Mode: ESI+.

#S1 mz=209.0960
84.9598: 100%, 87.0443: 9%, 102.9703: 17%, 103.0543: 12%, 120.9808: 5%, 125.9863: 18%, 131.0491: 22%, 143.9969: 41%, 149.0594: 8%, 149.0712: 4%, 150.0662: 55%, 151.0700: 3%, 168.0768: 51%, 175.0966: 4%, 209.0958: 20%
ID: Probably not a sample metabolite as such: calcium adduct ion, CaC9H17N2O+. Confidence 0.62. RT 5.0 min.

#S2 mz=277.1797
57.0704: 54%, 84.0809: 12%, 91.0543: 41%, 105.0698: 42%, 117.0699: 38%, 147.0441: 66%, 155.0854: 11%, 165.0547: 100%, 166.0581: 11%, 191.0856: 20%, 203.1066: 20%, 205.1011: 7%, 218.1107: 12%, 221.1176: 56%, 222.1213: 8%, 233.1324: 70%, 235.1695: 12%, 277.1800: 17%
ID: Probably not a sample metabolite as such: calcium adduct ion, CaC14H30ONa+. Confidence 0.50. RT 5.1 min.

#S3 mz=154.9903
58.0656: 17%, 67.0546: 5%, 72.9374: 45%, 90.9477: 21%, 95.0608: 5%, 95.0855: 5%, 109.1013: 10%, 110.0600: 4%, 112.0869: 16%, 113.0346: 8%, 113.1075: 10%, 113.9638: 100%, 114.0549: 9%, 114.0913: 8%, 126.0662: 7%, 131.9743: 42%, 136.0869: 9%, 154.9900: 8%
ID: Probably not a sample metabolite as such: iron adduct ion, FeC4H7N2O+. Confidence 0.96. RT 5.1 min.

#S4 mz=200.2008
57.0705: 7% (C4H9+), 62.9821: 7%, 69.0702: 6% (C5H9+), 74.0967: 53% (C4H12N+), 81.0701: 3% (C6H9+), 83.0855: 7% (C6H11+), 88.0758: 13% (C4H10NO+), 100.0758: 13% (C5H10NO+), 102.0913: 10% (C5H12NO+), 128.1435: 25% (C8H18N+), 128.9507: 29%, 135.9456: 10%, 146.9617: 13%, 153.9558: 6%, 158.1539: 8% (C9H20NO+), 158.9613: 12%, 170.1774: 7%, 200.2009: 100% (C12H26NO+ (precursor))
ID: Likely formula C12H25NO ([M+H]+, ion C12H26NO+). Confidence 0.90. RT 5.1 min.

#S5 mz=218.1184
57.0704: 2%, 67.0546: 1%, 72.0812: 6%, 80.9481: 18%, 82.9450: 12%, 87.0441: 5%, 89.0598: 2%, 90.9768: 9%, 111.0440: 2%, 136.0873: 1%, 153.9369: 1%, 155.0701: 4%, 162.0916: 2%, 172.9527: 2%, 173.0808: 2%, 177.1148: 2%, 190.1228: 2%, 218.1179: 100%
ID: Low-mass fragments fit 111.0440 C6H7O2+, 87.0441 C4H7O2+, 72.0812 C4H10N+, 67.0546 C5H7+, 57.0704 C4H9+. RT 5.1 min.

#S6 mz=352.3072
57.0704: 51% (C4H9+), 71.0858: 63% (C5H11+), 80.9480: 20%, 82.9269: 5%, 83.0856: 8% (C6H11+), 85.1013: 65% (C6H13+), 89.0598: 100%, 90.9764: 35%, 125.9020: 5%, 127.9002: 5%, 133.0860: 49%, 151.0970: 6% (C6H15O4+), 158.9634: 5%, 177.1117: 5%, 195.1226: 71% (C8H19O5+), 230.1390: 38%, 335.2800: 52% (C18H39O5+), 336.2839: 21%
ID: [M+NH4]+ of C18H38O5; a weak lead is 2-[2-[2-(2-decoxyethoxy)ethoxy]ethoxy]ethanol, CCCCCCCCCCOCCOCCOCCOCCO or something close to it. Likely class: Organooxygen compounds. Confidence 0.61. RT 5.1 min.
Possible structures for C18H38O5 [M+NH4]+ (probability): 2-[2-[2-(2-decoxyethoxy)ethoxy]ethoxy]ethanol, CCCCCCCCCCOCCOCCOCCOCCO: 61% | 2-[2-[2-[2-(8-methylnonoxy)ethoxy]ethoxy]ethoxy]ethanol, CC(C)CCCCCCCOCCOCCOCCOCCO: 7% | other: 32%

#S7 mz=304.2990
58.0656: 18% (C3H8N+), 90.9766: 3%, 91.0543: 54% (C7H7+), 92.0576: 3%, 113.0596: 2%, 212.2373: 26% (C14H30N+), 213.2403: 4%, 304.2993: 100% (C21H38N+ (precursor))
ID: [M]+ of C21H38N; probably Benzododecinium, CCCCCCCCCCCC[N+](C)(C)Cc1ccccc1 or a near isomer. Likely class: Benzene and substituted derivatives. Confidence 0.83. RT 5.1 min.
Possible structures for C21H38N [M]+ (probability): Benzododecinium, CCCCCCCCCCCC[N+](C)(C)Cc1ccccc1: 83% | other: 17%

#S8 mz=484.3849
57.0704: 32% (C4H9+), 71.0859: 48% (C5H11+), 73.0649: 3%, 83.0857: 8% (C6H11+), 85.1013: 46% (C6H13+), 89.0598: 100% (C4H9O2+), 99.1167: 3%, 117.0908: 3%, 133.0859: 65% (C6H13O3+), 141.1635: 6% (C10H21+), 177.1119: 17% (C8H17O4+), 327.2022: 8% (C14H31O8+), 467.3566: 12% (C24H51O8+)
ID: [M+NH4]+ of C24H50O8; a weak lead is CCCCCCCCCCOCCOCCOCCOCCOCCOCCOCCO or something close to it. Likely class: Organooxygen compounds. Confidence 0.53. RT 5.1 min.
Possible structures for C24H50O8 [M+NH4]+ (probability): CCCCCCCCCCOCCOCCOCCOCCOCCOCCOCCO: 42% | other: 58%

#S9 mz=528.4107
57.0703: 29% (C4H9+), 71.0859: 39% (C5H11+), 73.0651: 9% (C4H9O+), 83.0857: 5% (C6H11+), 85.1013: 46% (C6H13+), 87.0440: 4%, 89.0598: 100% (C4H9O2+), 99.1171: 3%, 117.0910: 4% (C6H13O2+), 133.0858: 52% (C6H13O3+), 177.1121: 21% (C8H17O4+), 229.2157: 4% (C14H29O2+), 447.3464: 5%, 511.3816: 5%
ID: [M+NH4]+ of C26H54O9; a weak lead is CCCCCCCCCCOCCOCCOCCOCCOCCOCCOCCOCCO or something close to it. Likely class: Organooxygen compounds. Confidence 0.53. RT 5.1 min.
Possible structures for C26H54O9 [M+NH4]+ (probability): CCCCCCCCCCOCCOCCOCCOCCOCCOCCOCCOCCO: 47% | other: 53%

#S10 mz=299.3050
87.0441: 3%, 89.0599: 15%, 133.0861: 8%, 282.2787: 100% (C18H36NO+), 283.1746: 7%, 283.2821: 20%, 299.3048: 8% (C18H39N2O+ (precursor))
ID: Likely formula C18H38N2O ([M+H]+, ion C18H39N2O+). Confidence 0.84. RT 5.1 min.
Possible structures for C18H38N2O [M+H]+ (probability): N-(2-aminoethyl)hexadecanamide, CCCCCCCCCCCCCCCC(=O)NCCN: 19% | CCCCCCCCCCCCCCC(=O)NCCCN (in silico): 8% | other: 73%

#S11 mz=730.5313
57.0340: 13% (C3H5O+), 59.0496: 100% (C3H7O+), 64.9780: 5%, 97.0647: 7% (C6H9O+), 115.0755: 65% (C6H11O2+), 116.0780: 4%, 117.0910: 30% (C6H13O2+), 175.1327: 12% (C9H19O3+), 233.1750: 3%, 332.2623: 3%, 447.3484: 4%
ID: Best ion formula, uncertain: C36H76NO13+. Confidence 0.67. RT 5.1 min.
Possible structures for C36H72O13 [M+NH4]+ (probability): CC(O)COC(C)COC(C)COC(C)COC(C)COC(C)COC(C)COC(C)COC(C)COC(C)COC(C)COCC1CO1 (in silico): 12% | other: 88%

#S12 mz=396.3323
57.0704: 29% (C4H9+), 59.0497: 18% (C3H7O+), 71.0858: 35% (C5H11+), 83.0856: 9% (C6H11+), 85.1014: 39% (C6H13+), 89.0598: 100% (C4H9O2+), 99.1168: 3%, 117.0910: 6% (C6H13O2+), 133.0860: 60% (C6H13O3+), 177.1124: 8% (C8H17O4+), 239.1491: 31% (C10H23O6+), 379.3109: 65%, 380.3084: 11%
ID: [M+NH4]+ of C20H42O6; a weak lead is 2-[2-[2-[2-(2-decoxyethoxy)ethoxy]ethoxy]ethoxy]ethanol, CCCCCCCCCCOCCOCCOCCOCCOCCO or something close to it. Likely class: Organooxygen compounds. Confidence 0.53. RT 5.1 min.
Possible structures for C20H42O6 [M+NH4]+ (probability): 2-[2-[2-[2-(2-decoxyethoxy)ethoxy]ethoxy]ethoxy]ethanol, CCCCCCCCCCOCCOCCOCCOCCOCCO: 49% | CCCCC(C)CCCCOCCOCCOCCOCCOCCO: 6% | CCCCCCC(C)CCOCCOCCOCCOCCOCCO: 5% | CC(C)CCCCCCCOCCOCCOCCOCCOCCO: 4% | CCCCCC(C)CCCOCCOCCOCCOCCOCCO: 4% | other: 32%

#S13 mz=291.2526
57.0704: 57% (C4H9+), 71.0859: 72% (C5H11+), 83.0857: 4% (C6H11+), 85.0356: 3%, 85.1013: 56% (C6H13+), 89.0598: 100%, 91.0544: 4%, 94.0174: 3%, 107.0702: 5% (C4H11O3+), 118.0430: 4%, 133.0860: 29%, 151.0964: 43% (C6H15O4+), 164.9296: 4%, 226.0784: 4%, 249.1840: 7%
ID: [M+H]+ of C16H34O4; probably 2-[2-(2-decoxyethoxy)ethoxy]ethanol, CCCCCCCCCCOCCOCCOCCO or a near isomer. Confidence 0.72. RT 5.1 min.
Possible structures for C16H34O4 [M+H]+ (probability): 2-[2-(2-decoxyethoxy)ethoxy]ethanol, CCCCCCCCCCOCCOCCOCCO: 72% | 2-[2-[2-(8-methylnonoxy)ethoxy]ethoxy]ethanol, CC(C)CCCCCCCOCCOCCOCCO: 3% | other: 25%

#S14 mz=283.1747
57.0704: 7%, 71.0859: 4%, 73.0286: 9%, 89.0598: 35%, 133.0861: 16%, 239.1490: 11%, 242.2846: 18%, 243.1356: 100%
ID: Composition C12H27O7+; not identified further. This scan alone may not settle the call. Much of the strong signal is not assigned to this ion. RT 5.1 min.

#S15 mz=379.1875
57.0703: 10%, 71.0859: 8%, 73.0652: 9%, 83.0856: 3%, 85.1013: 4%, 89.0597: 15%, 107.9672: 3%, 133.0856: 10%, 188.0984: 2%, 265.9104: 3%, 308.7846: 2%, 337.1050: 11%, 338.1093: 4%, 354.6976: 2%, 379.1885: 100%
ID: Low-mass fragments fit 89.0597 C4H9O2+, 85.1013 C6H13+, 83.0856 C6H11+, 73.0652 C4H9O+, 71.0859 C5H11+, 57.0703 C4H9+. RT 5.1 min.

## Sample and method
Species: Mus musculus
Instrument: Q Exactive
Study design: Male C57BL/6N mice were exposed to five days of sleep disruption followed by recovery sleep, and fecal metabolomes were compared with control mice at baseline and at days 2 and 4 of recovery. The study asks whether sleep disruption changes the fecal metabolome and microbiome.
Material: feces
Run type: standard
Method: C18 UHPLC, Q Exactive, positive mode
Strain: C57BL/6N
Project: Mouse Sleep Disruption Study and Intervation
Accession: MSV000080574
